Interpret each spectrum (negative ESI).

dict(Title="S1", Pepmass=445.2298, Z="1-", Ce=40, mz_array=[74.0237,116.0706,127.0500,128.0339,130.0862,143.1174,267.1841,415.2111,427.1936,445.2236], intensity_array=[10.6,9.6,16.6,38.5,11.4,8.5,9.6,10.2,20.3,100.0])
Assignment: Fragments with one fitting formula: 128.0339 C5H6NO3-, 116.0706 C5H10NO2-, 74.0237 C2H4NO2-. RT = 185 s

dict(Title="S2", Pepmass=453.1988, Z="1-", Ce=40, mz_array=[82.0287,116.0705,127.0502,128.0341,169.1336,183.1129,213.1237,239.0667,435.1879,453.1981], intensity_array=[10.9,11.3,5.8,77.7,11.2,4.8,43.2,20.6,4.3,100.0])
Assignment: Reads as magnesium adduct ion (MgC18H36NO8Cl-). (p = 0.52). RT = 185 s

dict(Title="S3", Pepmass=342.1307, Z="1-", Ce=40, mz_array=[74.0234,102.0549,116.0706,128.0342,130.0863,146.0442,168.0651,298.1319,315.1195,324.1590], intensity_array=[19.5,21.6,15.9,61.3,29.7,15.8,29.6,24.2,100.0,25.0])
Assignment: Formula candidates: C14H20N3O7-, score 0.57. If right, neutral C14H21N3O7, [M-H]-. If C14H20N3O7-: main product ions: 315.1195 C13H19N2O7-, 168.0651 C8H10NO3-, 146.0442 C5H8NO4-, 130.0863 C6H12NO2-, 128.0342 C5H6NO3-, 116.0706 C5H10NO2-, 102.0549 C4H8NO2-, 74.0234 C2H4NO2-. Losses from the precursor: HCN to 315.1195. RT = 185 s

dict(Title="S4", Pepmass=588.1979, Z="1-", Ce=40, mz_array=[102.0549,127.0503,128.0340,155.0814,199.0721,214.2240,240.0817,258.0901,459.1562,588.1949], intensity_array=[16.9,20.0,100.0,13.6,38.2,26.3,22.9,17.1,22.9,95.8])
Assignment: Fragments with one fitting formula: 128.0340 C5H6NO3-, 102.0549 C4H8NO2-. RT = 183 s

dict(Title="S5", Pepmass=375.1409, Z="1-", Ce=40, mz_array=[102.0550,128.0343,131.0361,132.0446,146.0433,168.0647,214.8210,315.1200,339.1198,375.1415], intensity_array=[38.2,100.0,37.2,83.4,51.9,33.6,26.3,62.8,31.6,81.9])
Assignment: Fragments with one fitting formula: 128.0343 C5H6NO3-, 102.0550 C4H8NO2-. The spectrum may be mixed. RT = 185 s

dict(Title="S6", Pepmass=506.2369, Z="1-", Ce=40, mz_array=[78.9581,88.0392,127.0500,151.0868,164.0821,166.0612,167.0457,184.0718,249.1349,506.2345], intensity_array=[9.8,17.1,13.3,5.9,9.1,36.5,7.7,48.8,11.3,100.0], annotation=["","C3H6NO2-","C5H7N2O2-","C8H11N2O-","C8H10N3O-","C7H8N3O2-","C7H7N2O3-","C7H10N3O3-","","C22H32N7O7- precursor"])
Assignment: C22H32N7O7-; most likely C22H33N7O7 as [M-H]-. No structure assigned. (p = 0.80). RT = 183 s

dict(Title="S7", Pepmass=502.2155, Z="1-", Ce=40, mz_array=[96.0073,127.0504,128.0339,130.0861,151.0861,195.0749,197.1281,241.1189,467.1773,484.2057], intensity_array=[31.0,27.0,88.8,44.7,30.3,38.7,37.8,49.9,71.6,100.0], annotation=["C4H2NO2-","C5H7N2O2-","C5H6NO3-","C6H12NO2-","C8H11N2O-","C9H11N2O3-","C10H17N2O2-","C11H17N2O4-","C20H27N4O9-",""])
Assignment: The ion is C20H32N5O10-. This scan alone may not settle the call. (p = 0.98). RT = 184 s

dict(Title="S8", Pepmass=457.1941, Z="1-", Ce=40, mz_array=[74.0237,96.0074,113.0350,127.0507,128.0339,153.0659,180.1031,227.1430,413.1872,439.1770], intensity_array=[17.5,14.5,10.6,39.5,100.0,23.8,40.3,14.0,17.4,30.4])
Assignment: Fragments with one fitting formula: 74.0237 C2H4NO2-. RT = 184 s

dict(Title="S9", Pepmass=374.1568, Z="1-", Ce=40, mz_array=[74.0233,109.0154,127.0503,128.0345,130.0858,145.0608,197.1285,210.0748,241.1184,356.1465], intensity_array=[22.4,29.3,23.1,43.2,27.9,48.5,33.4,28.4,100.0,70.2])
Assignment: Fragments with one fitting formula: 128.0345 C5H6NO3-, 74.0233 C2H4NO2-. RT = 184 s

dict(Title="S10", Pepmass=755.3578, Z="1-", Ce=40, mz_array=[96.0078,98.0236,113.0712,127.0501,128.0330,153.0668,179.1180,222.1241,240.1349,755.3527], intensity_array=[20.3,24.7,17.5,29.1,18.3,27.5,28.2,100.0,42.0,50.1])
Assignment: Fragments with one fitting formula: 113.0712 C5H9N2O-, 98.0236 C4H4NO2-. RT = 185 s

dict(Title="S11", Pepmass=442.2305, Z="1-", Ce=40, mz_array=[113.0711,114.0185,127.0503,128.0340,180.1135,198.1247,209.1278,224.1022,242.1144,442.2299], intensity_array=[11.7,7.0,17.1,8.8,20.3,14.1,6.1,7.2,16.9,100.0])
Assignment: Formula candidates: C19H32N5O7-, score 0.10. Fragments with one fitting formula: 128.0340 C5H6NO3-, 114.0185 C4H4NO3-, 113.0711 C5H9N2O-. RT = 184 s

dict(Title="S12", Pepmass=569.2938, Z="1-", Ce=40, mz_array=[70.0281,88.0388,96.0080,113.0709,114.0182,127.0504,145.0620,185.0921,210.0880,525.2327], intensity_array=[28.0,31.5,34.6,63.3,40.1,65.2,28.1,100.0,26.1,45.1], annotation=["","C3H6NO2-","C4H2NO2-","C5H9N2O-","C4H4NO3-","C5H7N2O2-","","C8H13N2O3-","",""])
Assignment: Best ion formula, uncertain: C25H41N6O9-. The call may need more than this one scan. (p = 0.69). RT = 183 s

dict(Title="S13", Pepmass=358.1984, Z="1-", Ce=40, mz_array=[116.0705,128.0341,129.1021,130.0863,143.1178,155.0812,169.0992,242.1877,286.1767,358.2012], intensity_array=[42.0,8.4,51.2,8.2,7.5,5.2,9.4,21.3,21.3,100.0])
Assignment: Formula candidates: C16H28N3O6-, score 0.44. Fragments with one fitting formula: 128.0341 C5H6NO3-, 116.0705 C5H10NO2-. RT = 185 s

dict(Title="S14", Pepmass=333.1304, Z="1-", Ce=40, mz_array=[71.0407,102.0546,128.0340,130.0872,142.0865,146.0455,168.0652,211.1074,285.7578,315.1203], intensity_array=[13.8,41.2,66.7,12.0,16.8,27.4,43.5,11.9,12.6,100.0], annotation=["","C4H8NO2-","C5H6NO3-","C6H12NO2-","C7H12NO2-","C5H8NO4-","C8H10NO3-","C10H15N2O3-","",""])
Assignment: The ion is C13H21N2O8-. Another ion of the same compound would help confirm this. (p = 0.92). RT = 184 s

dict(Title="S15", Pepmass=416.1308, Z="1-", Ce=40, mz_array=[87.0077,102.0546,127.0503,128.0341,140.0343,146.0448,216.2407,257.0773,287.0882,398.1235], intensity_array=[11.5,14.7,7.0,100.0,27.0,30.0,7.1,5.0,7.1,8.0], annotation=["C3H3O3-","C4H8NO2-","C5H7N2O2-","C5H6NO3-","C6H6NO3-","C5H8NO4-","","C10H13N2O6-","",""])
Assignment: C16H22N3O10-; most likely C16H23N3O10 as [M-H]-. No structure assigned. (p = 0.84). RT = 183 s

dict(Title="S16", Pepmass=691.2345, Z="1-", Ce=40, mz_array=[78.9579,96.9686,116.0704,128.0341,165.0665,181.0606,183.1130,227.1034,593.2553,691.2358], intensity_array=[100.0,27.8,28.2,52.9,23.8,18.9,24.4,43.8,46.0,45.9], annotation=["CClO2-","CH2ClO3-","C5H10NO2-","C5H6NO3-","","","","","C26H37N6O10-","C27H40ClN6O13- precursor"])
Assignment: C27H40ClN6O13-; most likely C27H40N6O13 as [M+Cl]-. No structure assigned. Another ion of the same compound would help confirm this. (p = 0.77). RT = 183 s

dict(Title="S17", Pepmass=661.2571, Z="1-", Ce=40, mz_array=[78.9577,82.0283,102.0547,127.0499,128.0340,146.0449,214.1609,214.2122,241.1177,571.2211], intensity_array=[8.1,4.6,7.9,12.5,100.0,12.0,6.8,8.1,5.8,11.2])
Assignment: Formula candidates: C25H46N2O16P-, score 0.16. Fragments with one fitting formula: 128.0340 C5H6NO3-, 102.0547 C4H8NO2-. RT = 184 s

dict(Title="S18", Pepmass=328.1514, Z="1-", Ce=40, mz_array=[74.0235,82.0286,127.0505,129.1023,134.0460,154.0134,223.1064,284.1227,298.1379,328.1487], intensity_array=[38.9,14.1,21.9,26.6,100.0,48.0,17.7,47.5,22.2,91.3], annotation=["C2H4NO2-","C4H4NO-","C5H7N2O2-","C6H13N2O-","C4H8NO4-","C6H4NO4-","C11H15N2O3-","C12H18N3O5-","C13H20N3O5-","C14H22N3O6- precursor"])
Assignment: C14H22N3O6-; most likely C14H23N3O6 as [M-H]-. No structure assigned. This scan alone may not settle the call. (p = 0.71). RT = 185 s

dict(Title="S19", Pepmass=316.1876, Z="1-", Ce=40, mz_array=[102.0549,116.0706,128.0341,129.0374,146.0441,168.0648,169.0690,185.1645,272.1362,316.1905], intensity_array=[50.4,71.7,100.0,61.9,27.0,40.7,58.9,30.9,26.2,71.0], annotation=["C4H8NO2-","C5H10NO2-","C5H6NO3-","","C5H8NO4-","C8H10NO3-","","C10H21N2O-","",""])
Assignment: C14H26N3O5-; most likely C14H27N3O5 as [M-H]-. No structure assigned. The call may need more than this one scan. (p = 0.70) The spectrum may be mixed. RT = 183 s.
Structure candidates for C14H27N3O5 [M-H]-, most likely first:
  Ser-Val-Ile, CCC(C)C(NC(=O)C(NC(=O)C(N)CO)C(C)C)C(=O)O 0.08
  Ser-Val-Leu, CC(C)CC(NC(=O)C(NC(=O)C(N)CO)C(C)C)C(=O)O 0.05
  other 0.87

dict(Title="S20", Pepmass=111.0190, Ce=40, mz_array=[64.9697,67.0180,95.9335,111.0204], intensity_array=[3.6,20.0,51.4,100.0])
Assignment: Likely inorganic or metal-containing ion. (p = 0.80). RT = 184 s

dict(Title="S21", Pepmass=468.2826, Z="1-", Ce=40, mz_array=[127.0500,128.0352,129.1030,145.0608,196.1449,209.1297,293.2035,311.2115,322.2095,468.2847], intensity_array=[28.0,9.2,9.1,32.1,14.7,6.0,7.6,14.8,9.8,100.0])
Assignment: Fragments with one fitting formula: 129.1030 C6H13N2O-. RT = 185 s

dict(Title="S22", Pepmass=227.1035, Z="1-", Ce=40, mz_array=[82.0288,84.0443,112.0391,116.0706,126.0418,127.0865,155.0832,183.1131,183.1455,227.1022], intensity_array=[15.9,2.9,6.8,4.6,3.1,13.6,2.6,81.4,2.2,100.0], annotation=["C4H4NO-","","C5H6NO2-","C5H10NO2-","","C6H11N2O-","","C9H15N2O2-","","C10H15N2O4- precursor"])
Assignment: Likely Pyroglutamylvaline, CC(C)C(NC(=O)C1CCC(=O)N1)C(=O)O or a close isomer (C10H16N2O4, [M-H]-). Likely class: Carboxylic acids and derivatives. (p = 0.84). RT = 183 s.
Structure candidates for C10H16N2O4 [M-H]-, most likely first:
  Pyroglutamylvaline, CC(C)C(NC(=O)C1CCC(=O)N1)C(=O)O 0.84
  2-[(5-oxopyrrolidine-2-carbonyl)amino]pentanoic acid, CCCC(NC(=O)C1CCC(=O)N1)C(=O)O 0.04
  other 0.12

dict(Title="S23", Pepmass=655.2579, Z="1-", Ce=40, mz_array=[102.0549,127.0502,128.0340,146.0448,152.0707,153.0658,171.0766,196.0605,526.2107,655.2573], intensity_array=[24.2,47.3,100.0,22.4,29.3,25.3,31.0,15.6,16.9,89.0], annotation=["C4H8NO2-","C5H7N2O2-","C5H6NO3-","","C8H10NO2-","C7H9N2O2-","C7H11N2O3-","","C22H32N5O10-","C27H39N6O13- precursor"])
Assignment: C27H39N6O13-; most likely C27H40N6O13 as [M-H]-. No structure assigned. (p = 0.82). RT = 185 s.
Structure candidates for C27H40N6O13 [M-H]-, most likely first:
  CC(C)C(NC(=O)C(CC(=O)O)NC(=O)C1CCC(=O)N1)C(=O)N1CCCC1C(=O)NC(CO)C(=O)NC(CCC(=O)O)C(=O)O (in silico) 0.11
  other 0.89

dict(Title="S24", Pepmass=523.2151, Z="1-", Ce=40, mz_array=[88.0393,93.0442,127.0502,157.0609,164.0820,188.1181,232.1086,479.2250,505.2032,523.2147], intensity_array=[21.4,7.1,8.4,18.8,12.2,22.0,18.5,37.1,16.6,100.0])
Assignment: Losses from the precursor: H2O to 505.2032, CO2 to 479.2250. Fragments with one fitting formula: 88.0393 C3H6NO2-. RT = 184 s

dict(Title="S25", Pepmass=550.2154, Z="1-", Ce=40, mz_array=[88.0392,96.0072,113.0347,119.0491,128.0341,139.0864,153.0656,171.0762,435.1901,532.2032], intensity_array=[30.7,33.2,69.8,33.8,35.0,33.7,47.6,100.0,30.4,50.7], annotation=["C3H6NO2-","","C4H5N2O2-","C8H7O-","C5H6NO3-","C7H11N2O-","C7H9N2O2-","C7H11N2O3-","","C24H30N5O9-"])
Assignment: Tentatively CC(NC(=O)C(N)CC(=O)O)C(=O)NC(Cc1ccc(O)cc1)C(=O)N1CCCC1C(=O)NC(CO)C(=O)O or a related isomer (C24H33N5O10, [M-H]-). (p = 0.51). RT = 183 s.
Structure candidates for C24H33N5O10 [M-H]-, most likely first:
  CC(NC(=O)C(N)CC(=O)O)C(=O)NC(Cc1ccc(O)cc1)C(=O)N1CCCC1C(=O)NC(CO)C(=O)O 0.36
  other 0.64

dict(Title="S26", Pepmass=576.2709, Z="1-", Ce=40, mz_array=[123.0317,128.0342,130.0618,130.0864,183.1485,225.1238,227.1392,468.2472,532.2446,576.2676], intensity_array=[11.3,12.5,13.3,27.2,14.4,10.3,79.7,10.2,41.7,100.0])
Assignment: Fragments with one fitting formula: 128.0342 C5H6NO3-. RT = 183 s

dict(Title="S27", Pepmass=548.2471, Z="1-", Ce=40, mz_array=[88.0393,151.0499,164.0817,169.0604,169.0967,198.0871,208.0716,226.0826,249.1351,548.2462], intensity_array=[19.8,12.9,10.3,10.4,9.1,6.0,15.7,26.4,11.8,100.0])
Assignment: Fragments with one fitting formula: 88.0393 C3H6NO2-. RT = 185 s

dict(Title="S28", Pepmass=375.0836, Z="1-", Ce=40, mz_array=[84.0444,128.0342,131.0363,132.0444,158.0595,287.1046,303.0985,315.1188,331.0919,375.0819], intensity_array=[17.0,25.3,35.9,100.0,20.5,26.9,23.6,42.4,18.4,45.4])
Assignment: Formula candidates: C14H19N2O8S-, score 0.08. Losses from the precursor: CO2 to 331.0919. Fragments with one fitting formula: 128.0342 C5H6NO3-. RT = 184 s

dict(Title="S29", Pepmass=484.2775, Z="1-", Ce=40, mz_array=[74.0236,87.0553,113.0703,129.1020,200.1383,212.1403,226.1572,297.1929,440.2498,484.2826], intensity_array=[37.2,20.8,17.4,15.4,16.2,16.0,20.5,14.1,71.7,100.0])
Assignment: Formula candidates: C22H38N5O7-, score 0.11. Fragments with one fitting formula: 87.0553 C3H7N2O-, 74.0236 C2H4NO2-. RT = 184 s

dict(Title="S30", Pepmass=117.0183, Z="1-", Ce=40, mz_array=[71.0490,73.0283,99.0074,99.9246,100.9242,117.0181], intensity_array=[8.8,100.0,10.1,57.2,3.1,31.2], annotation=["","C3H5O2-","C4H3O3-","","","C4H5O4- precursor"])
Assignment: Tentatively Succinic acid, O=C(O)CCC(=O)O (C4H6O4, [M-H]-). (p = 0.65) The spectrum may be mixed. RT = 185 s.
Structure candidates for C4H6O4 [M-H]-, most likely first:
  Succinic acid, O=C(O)CCC(=O)O 0.65
  other 0.35
